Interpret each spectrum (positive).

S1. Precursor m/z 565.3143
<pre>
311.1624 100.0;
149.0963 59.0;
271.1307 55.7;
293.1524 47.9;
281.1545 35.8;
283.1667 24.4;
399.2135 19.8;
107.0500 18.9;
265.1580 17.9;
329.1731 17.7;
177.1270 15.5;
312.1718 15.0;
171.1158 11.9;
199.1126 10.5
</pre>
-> Fragment formulas: 311.1624 C20H23O3+, 271.1307 C17H19O3+. Ion formula probably C34H45O7+. RT = 8.3 min

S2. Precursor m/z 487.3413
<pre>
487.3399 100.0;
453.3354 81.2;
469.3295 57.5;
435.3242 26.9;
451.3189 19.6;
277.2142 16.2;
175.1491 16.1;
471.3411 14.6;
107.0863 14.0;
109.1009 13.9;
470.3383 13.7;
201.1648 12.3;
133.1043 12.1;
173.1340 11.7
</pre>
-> Precursor loses H2O to 469.3295, 2 H2O to 451.3189. Ion formula probably C30H47O5+. RT = 8.3 min

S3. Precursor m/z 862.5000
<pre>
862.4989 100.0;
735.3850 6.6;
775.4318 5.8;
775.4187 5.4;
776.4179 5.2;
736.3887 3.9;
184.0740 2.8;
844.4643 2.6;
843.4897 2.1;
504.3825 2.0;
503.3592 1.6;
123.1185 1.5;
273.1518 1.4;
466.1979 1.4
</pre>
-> Unassigned. RT = 8.3 min

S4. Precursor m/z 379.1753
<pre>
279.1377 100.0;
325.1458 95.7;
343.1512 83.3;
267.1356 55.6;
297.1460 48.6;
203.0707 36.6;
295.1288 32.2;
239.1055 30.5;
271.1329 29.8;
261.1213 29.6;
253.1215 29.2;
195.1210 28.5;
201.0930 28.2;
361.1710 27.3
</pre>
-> Ion C20H27O7+, likely [M+H]+ of C20H26O7; structure open. RT = 8.3 min

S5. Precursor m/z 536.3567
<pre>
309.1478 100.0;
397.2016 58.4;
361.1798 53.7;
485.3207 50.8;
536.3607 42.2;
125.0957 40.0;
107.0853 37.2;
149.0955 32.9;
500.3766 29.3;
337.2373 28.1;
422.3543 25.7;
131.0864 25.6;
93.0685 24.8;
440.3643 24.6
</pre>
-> Ion formula probably C30H50NO7+. Some main peaks are unassigned, so the spectrum may be mixed. RT = 8.3 min

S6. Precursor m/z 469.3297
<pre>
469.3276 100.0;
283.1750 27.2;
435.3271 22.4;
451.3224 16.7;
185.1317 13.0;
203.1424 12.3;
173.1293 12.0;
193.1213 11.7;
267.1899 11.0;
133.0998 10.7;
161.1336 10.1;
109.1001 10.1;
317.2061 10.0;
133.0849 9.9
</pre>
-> Fragments: 203.1424 C14H19O+, 193.1213 C12H17O2+, 185.1317 C14H17+. Ion formula probably C30H45O4+. RT = 8.3 min

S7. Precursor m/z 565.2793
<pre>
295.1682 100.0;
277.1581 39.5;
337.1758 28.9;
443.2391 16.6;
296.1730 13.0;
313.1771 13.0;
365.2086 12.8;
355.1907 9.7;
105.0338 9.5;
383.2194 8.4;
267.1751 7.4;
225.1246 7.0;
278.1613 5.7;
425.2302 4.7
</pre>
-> Ion formula probably C33H41O8+. Class: Prenol lipids. RT = 8.4 min.
Ranked candidates for C33H40O8 [M+H]+: CC(=O)OC1C(C)=CC2C3C(C)(C)C3(OC(=O)C(C)C)C(OC(=O)c3ccccc3)C(C)C2(O)C2C=C(C)C(=O)C12 (0.13); other (0.87)

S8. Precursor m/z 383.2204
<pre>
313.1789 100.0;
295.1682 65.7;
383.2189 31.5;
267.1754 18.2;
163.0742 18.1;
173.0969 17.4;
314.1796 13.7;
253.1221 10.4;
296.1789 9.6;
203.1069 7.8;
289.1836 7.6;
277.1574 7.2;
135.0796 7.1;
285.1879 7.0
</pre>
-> Ion formula probably C24H31O4+. This scan alone may not settle the call. RT = 8.4 min

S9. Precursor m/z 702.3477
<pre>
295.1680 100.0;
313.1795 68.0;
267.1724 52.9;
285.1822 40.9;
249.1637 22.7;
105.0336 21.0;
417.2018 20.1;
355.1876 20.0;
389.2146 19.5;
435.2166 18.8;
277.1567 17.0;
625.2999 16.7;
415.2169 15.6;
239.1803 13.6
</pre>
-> Ion C37H52NO12+, likely [M+NH4]+ of C37H48O12; structure open. RT = 8.4 min

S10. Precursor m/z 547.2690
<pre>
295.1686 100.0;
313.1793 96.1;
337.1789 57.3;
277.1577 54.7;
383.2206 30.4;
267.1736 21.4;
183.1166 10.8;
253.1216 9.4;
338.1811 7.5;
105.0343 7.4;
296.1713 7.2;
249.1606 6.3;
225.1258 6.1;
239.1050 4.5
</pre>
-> Ion formula probably C33H39O7+. Another ion of the same compound would help confirm this. RT = 8.4 min

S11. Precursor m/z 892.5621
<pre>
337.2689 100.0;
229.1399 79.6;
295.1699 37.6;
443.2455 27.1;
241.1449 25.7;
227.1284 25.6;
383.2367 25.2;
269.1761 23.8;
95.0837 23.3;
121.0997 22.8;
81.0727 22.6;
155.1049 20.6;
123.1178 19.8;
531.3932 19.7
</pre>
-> Unknown. RT = 8.5 min

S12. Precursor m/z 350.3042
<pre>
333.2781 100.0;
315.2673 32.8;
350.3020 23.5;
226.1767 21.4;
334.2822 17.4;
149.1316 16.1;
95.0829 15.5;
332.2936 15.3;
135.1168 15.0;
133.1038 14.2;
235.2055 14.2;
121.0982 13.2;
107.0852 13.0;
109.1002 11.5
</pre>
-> Fragments: 333.2781 C22H37O2+, 315.2673 C22H35O+. Ion formula probably C22H40NO2+. RT = 8.5 min

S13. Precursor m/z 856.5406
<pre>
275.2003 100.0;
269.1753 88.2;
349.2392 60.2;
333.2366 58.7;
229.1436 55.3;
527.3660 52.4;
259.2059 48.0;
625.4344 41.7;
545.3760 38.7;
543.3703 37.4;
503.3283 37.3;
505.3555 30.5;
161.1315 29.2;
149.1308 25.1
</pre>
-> Unassigned. RT = 8.5 min

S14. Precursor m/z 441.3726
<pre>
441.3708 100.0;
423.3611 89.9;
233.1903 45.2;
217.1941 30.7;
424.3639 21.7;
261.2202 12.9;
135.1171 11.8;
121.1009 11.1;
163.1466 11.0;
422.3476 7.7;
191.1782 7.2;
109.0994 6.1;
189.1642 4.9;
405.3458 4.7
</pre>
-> Precursor loses H2O to 423.3611. Assigned ions: 423.3611 C30H47O+, 217.1941 C16H25+. Ion C30H49O2+, likely [M+H]+ of C30H48O2; structure open. Class: Prenol lipids. RT = 8.5 min

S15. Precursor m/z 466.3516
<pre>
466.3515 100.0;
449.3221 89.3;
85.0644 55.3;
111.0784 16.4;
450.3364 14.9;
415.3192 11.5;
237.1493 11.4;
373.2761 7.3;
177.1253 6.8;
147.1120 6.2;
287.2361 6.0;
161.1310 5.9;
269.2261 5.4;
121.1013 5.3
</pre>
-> Precursor loses NH3 to 449.3221. Low-mass fragments fit 147.1120 C6H15N2O2+, 85.0644 C5H9O+. RT = 8.5 min

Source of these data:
Species: Euphorbia amygdaloides
Mass spectrometer: Maxis II q-TOF
Preparation in this study: Plant extracts analysed on a Maxis II q-TOF with MS2 acquisition; solvent blanks and pooled QC injections interspersed.
Study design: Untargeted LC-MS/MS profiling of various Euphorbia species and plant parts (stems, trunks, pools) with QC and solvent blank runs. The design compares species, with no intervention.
Study: Various plant parts
MassIVE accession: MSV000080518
